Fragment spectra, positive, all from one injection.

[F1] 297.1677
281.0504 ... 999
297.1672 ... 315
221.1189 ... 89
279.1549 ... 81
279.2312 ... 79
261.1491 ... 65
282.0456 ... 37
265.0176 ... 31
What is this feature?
Reads as siloxane background ion. Observed at 1108 s.

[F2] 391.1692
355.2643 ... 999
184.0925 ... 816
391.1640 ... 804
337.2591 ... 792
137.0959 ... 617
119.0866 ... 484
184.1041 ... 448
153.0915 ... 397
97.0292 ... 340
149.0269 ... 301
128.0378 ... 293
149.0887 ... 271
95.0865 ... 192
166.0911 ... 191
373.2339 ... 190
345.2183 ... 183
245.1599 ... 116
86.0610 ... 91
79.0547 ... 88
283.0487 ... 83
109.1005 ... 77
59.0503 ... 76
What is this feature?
Small ions: 119.0866 C9H11+, 97.0292 C5H5O2+, 95.0865 C7H11+, 86.0610 C4H8NO+, 79.0547 C6H7+, 59.0503 C3H7O+. No formula scored well. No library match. Observed at 1108 s.

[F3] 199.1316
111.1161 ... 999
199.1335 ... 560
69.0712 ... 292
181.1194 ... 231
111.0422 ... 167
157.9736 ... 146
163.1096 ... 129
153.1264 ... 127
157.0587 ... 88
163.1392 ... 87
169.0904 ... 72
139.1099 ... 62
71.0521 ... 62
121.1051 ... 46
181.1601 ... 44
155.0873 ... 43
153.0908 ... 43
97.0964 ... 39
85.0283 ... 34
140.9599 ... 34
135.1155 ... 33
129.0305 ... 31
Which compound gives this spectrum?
Precursor loses CH2O2 to 153.1264. Tentative formulas, best first: C11H19O3+ (38% of fragment height). If C11H19O3+: assigned ions: 153.1264 C10H17O+, 153.0908 C9H13O2+, 111.1161 C8H15+, 69.0712 C5H9+. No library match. Observed at 1109 s.

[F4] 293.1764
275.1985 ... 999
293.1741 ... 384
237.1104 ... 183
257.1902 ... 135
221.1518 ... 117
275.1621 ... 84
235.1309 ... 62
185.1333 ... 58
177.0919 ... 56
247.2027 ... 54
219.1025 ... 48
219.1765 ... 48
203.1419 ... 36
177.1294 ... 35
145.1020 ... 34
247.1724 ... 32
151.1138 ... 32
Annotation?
Best ion formula, uncertain: C17H25O4+. A better scan would help confirm this. Some main peaks are unassigned, so the spectrum may be mixed. Observed at 1109 s.

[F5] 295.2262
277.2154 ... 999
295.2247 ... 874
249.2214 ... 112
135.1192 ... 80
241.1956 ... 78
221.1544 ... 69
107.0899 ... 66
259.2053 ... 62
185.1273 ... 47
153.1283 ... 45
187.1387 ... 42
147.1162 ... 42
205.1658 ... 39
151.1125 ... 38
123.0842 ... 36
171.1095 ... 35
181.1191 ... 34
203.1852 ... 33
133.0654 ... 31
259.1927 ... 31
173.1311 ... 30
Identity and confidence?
C18H31O3+; most likely C18H30O3 as [M+H]+. No structure assigned. Observed at 1109 s.
Peak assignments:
m/z 147.1162 C11H15+
m/z 153.1283 C10H17O+
m/z 221.1544 C14H21O2+ loss of C4H10O
m/z 241.1956 C18H25+ loss of 3 H2O
m/z 249.2214 C17H29O+ loss of CH2O2
m/z 259.2053 C18H27O+ loss of 2 H2O
m/z 277.2154 C18H29O2+ loss of H2O
m/z 295.2247 precursor

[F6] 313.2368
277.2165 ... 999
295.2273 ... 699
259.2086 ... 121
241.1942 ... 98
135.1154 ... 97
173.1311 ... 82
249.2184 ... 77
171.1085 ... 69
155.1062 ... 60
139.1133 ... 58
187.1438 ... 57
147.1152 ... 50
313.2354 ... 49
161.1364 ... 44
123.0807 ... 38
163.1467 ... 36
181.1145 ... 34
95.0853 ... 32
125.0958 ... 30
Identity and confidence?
Best ion formula, uncertain: C18H33O4+. A better scan would help confirm this. Observed at 1109 s.
Peak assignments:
m/z 155.1062 C9H15O2+
m/z 241.1942 C18H25+ loss of H8O4
m/z 277.2165 C18H29O2+ loss of 2 H2O
m/z 295.2273 C18H31O3+ loss of H2O
m/z 313.2354 precursor

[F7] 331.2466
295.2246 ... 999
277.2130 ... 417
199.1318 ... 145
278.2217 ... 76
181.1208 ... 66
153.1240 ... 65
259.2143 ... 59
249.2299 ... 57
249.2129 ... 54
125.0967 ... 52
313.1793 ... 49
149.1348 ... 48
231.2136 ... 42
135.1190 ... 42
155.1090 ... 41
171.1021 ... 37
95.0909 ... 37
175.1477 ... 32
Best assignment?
Best ion formula, uncertain: C18H35O5+. Observed at 1109 s.
Peak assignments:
m/z 125.0967 C8H13O+
m/z 181.1208 C11H17O2+
m/z 199.1318 C11H19O3+
m/z 295.2246 C18H31O3+ loss of 2 H2O

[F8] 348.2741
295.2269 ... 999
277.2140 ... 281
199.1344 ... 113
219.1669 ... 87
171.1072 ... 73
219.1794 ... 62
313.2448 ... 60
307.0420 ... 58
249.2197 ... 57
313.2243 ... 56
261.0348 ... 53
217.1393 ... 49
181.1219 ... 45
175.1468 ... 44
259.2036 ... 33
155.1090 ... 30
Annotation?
Best ion formula, uncertain: C18H38NO5+. Observed at 1110 s.
Peak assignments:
m/z 175.1468 C13H19+
m/z 181.1219 C11H17O2+
m/z 249.2197 C17H29O+ loss of CH9NO4
m/z 277.2140 C18H29O2+ loss of H9NO3
m/z 295.2269 C18H31O3+ loss of 2 H2O + NH3

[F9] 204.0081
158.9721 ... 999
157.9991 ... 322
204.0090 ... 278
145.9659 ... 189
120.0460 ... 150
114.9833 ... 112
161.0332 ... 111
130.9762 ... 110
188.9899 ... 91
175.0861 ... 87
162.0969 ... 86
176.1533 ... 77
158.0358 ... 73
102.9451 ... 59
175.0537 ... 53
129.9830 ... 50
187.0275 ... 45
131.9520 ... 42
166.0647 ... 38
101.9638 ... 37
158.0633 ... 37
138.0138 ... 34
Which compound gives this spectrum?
Reads as inorganic or metal-containing ion. A better scan would help confirm this. Observed at 1110 s.

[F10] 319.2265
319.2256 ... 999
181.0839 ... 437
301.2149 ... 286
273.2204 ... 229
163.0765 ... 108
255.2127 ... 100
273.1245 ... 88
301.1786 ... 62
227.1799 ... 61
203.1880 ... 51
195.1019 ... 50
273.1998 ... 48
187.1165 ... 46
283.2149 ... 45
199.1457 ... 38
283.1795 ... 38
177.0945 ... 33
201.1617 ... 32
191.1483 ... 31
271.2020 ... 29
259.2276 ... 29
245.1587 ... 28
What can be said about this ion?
C20H31O3+; most likely C20H30O3 as [M+H]+. No structure assigned. Observed at 1111 s.
Peak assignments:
m/z 163.0765 C10H11O2+
m/z 195.1019 C11H15O3+
m/z 227.1799 C17H23+ loss of C3H8O3
m/z 255.2127 C19H27+ loss of CH2O2 + H2O
m/z 273.2204 C19H29O+ loss of CH2O2
m/z 301.2149 C20H29O2+ loss of H2O
m/z 319.2256 precursor

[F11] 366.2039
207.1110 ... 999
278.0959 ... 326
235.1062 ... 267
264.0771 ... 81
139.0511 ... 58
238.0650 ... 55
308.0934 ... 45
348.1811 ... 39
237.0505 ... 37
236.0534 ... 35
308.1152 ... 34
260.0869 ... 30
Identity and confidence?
Best ion formula, uncertain: C18H33KNO4+. This ion alone may not settle the call. Some main peaks are unassigned, so the spectrum may be mixed. Observed at 1111 s.

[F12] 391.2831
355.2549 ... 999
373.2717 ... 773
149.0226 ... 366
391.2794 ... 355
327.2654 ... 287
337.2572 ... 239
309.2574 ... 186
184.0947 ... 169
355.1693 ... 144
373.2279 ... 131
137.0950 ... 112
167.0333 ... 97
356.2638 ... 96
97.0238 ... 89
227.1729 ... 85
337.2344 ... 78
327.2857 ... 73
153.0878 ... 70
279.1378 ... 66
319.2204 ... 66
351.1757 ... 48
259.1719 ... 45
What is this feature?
C24H39O4+; most likely C24H38O4 as [M+H]+. No structure assigned. Class: Steroids and steroid derivatives. Observed at 1111 s.
Peak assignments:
m/z 137.0950 C9H13O+
m/z 149.0226 C8H5O3+
m/z 167.0333 C8H7O4+
m/z 309.2574 C23H33+ loss of CH6O4
m/z 327.2654 C23H35O+ loss of CH2O2 + H2O
m/z 373.2717 C24H37O3+ loss of H2O
Candidates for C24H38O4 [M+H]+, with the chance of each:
12-Ketolithocholic acid, CC(CCC(=O)O)C1CCC2C3CCC4CC(O)CCC4(C)C3CC(=O)C12C 0.07
3beta-Hydroxy-11-oxo-5beta-cholan-24-oic Acid, CC(CCC(=O)O)C1CCC2C3CCC4CC(O)CCC4(C)C3C(=O)CC12C 0.05
something else 0.88

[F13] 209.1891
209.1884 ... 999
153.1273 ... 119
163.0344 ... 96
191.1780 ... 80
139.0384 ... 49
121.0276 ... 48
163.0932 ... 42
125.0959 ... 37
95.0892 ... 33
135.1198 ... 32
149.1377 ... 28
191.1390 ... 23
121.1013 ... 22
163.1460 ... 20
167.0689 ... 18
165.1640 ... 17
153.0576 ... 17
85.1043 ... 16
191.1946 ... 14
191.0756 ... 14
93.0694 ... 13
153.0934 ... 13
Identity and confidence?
C14H25O+; most likely C14H24O as [M+H]+. No structure assigned. Observed at 1112 s.

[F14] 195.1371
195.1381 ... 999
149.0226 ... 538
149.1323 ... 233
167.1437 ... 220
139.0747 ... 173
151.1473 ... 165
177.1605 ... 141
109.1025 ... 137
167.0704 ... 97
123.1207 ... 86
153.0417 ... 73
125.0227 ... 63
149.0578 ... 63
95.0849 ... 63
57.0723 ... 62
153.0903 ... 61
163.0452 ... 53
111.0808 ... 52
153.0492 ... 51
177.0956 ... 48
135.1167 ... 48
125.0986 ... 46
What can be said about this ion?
Composition C12H19O2+; not identified further. A better scan would help confirm this. Observed at 1113 s.

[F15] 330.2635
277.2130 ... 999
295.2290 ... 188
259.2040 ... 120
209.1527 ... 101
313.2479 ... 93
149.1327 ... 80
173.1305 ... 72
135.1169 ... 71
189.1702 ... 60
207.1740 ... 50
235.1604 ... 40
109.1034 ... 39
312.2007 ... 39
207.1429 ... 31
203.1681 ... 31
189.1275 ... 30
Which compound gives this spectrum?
Composition C18H36NO4+; not identified further. Some main peaks are unassigned, so the spectrum may be mixed. Observed at 1114 s.

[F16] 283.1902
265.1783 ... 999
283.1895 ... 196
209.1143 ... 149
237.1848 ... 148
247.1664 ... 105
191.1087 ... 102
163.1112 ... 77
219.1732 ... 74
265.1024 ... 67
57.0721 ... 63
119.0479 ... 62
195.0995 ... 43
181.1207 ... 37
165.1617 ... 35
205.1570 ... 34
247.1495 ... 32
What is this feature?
C16H27O4+; most likely C16H26O4 as [M+H]+. No structure assigned. Observed at 1115 s.
Peak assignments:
m/z 119.0479 C8H7O+
m/z 163.1112 C11H15O+
m/z 219.1732 C15H23O+ loss of CH2O2 + H2O
m/z 237.1848 C15H25O2+ loss of CH2O2
m/z 265.1783 C16H25O3+ loss of H2O
m/z 283.1895 precursor

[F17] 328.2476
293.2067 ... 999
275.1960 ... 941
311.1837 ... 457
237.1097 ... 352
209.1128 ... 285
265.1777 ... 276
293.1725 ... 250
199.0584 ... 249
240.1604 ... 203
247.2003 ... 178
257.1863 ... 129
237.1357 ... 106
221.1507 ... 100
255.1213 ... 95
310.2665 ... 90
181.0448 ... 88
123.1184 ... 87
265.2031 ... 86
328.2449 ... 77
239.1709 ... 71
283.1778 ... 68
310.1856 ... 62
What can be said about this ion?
Best ion formula, uncertain: C18H34NO4+. Some main peaks are unassigned, so the spectrum may be mixed. Observed at 1115 s.

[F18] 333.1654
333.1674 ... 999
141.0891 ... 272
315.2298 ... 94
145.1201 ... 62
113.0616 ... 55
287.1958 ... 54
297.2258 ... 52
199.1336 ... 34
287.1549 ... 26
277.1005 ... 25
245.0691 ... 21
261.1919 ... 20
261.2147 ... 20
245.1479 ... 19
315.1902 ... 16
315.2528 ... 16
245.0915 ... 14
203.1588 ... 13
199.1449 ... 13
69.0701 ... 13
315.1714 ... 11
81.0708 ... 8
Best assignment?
Best ion formula, uncertain: C17H26NaO5+. This ion alone may not settle the call. Observed at 1115 s.

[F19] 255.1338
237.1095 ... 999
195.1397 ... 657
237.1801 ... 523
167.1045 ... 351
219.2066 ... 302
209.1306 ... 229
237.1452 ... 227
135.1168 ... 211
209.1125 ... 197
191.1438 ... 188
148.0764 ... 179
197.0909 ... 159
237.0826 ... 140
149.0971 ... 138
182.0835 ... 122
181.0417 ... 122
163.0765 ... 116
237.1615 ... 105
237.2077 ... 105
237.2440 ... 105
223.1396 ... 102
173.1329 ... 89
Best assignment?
Small ions: 173.1329 C13H17+, 149.0971 C10H13O+, 135.1168 C10H15+. No formula scored well. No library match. Observed at 1118 s.

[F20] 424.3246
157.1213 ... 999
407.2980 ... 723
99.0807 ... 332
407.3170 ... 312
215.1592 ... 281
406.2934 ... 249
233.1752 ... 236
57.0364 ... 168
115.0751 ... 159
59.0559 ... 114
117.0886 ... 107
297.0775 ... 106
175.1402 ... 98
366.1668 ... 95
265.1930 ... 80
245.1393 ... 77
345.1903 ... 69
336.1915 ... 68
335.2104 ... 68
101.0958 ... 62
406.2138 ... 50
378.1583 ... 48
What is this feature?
C21H46NO7+; most likely C21H42O7 as [M+NH4]+. No structure assigned. A better scan would help confirm this. Observed at 1118 s.
Peak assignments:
m/z 99.0807 C6H11O+
m/z 101.0958 C6H13O+
m/z 115.0751 C6H11O2+
m/z 157.1213 C9H17O2+
m/z 233.1752 C12H25O4+
m/z 407.2980 C21H43O7+ loss of NH3
Candidates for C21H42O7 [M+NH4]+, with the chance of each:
C=CCOCC(C)OCC(C)OCC(C)OCC(C)OCC(C)OCC(C)O 0.44
1,5,9,13,17,21,25-heptaoxacyclooctacosane, C1COCCCOCCCOCCCOCCCOCCCOCCCOC1 0.03
something else 0.53

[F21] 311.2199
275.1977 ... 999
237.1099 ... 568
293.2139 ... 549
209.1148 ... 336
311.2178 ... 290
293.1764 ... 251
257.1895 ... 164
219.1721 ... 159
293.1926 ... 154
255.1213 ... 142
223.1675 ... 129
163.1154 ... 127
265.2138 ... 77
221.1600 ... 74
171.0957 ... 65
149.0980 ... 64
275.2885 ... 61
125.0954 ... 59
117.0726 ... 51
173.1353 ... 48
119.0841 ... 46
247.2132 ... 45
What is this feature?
Composition C18H31O4+; not identified further. A better scan would help confirm this. Observed at 1119 s.

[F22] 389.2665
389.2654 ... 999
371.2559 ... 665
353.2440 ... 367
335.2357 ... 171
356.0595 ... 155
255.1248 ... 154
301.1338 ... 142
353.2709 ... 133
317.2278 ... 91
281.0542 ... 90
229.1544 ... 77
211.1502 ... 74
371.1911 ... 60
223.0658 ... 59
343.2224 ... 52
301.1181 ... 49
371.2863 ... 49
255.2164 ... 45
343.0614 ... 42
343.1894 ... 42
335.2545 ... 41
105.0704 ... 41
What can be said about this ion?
C24H37O4+; most likely C24H36O4 as [M+H]+. No structure assigned. Observed at 1119 s.

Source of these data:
Mass spectrometer: TripleTOF 5600
Method: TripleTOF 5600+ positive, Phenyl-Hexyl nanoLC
Run type: pooled QC
Study: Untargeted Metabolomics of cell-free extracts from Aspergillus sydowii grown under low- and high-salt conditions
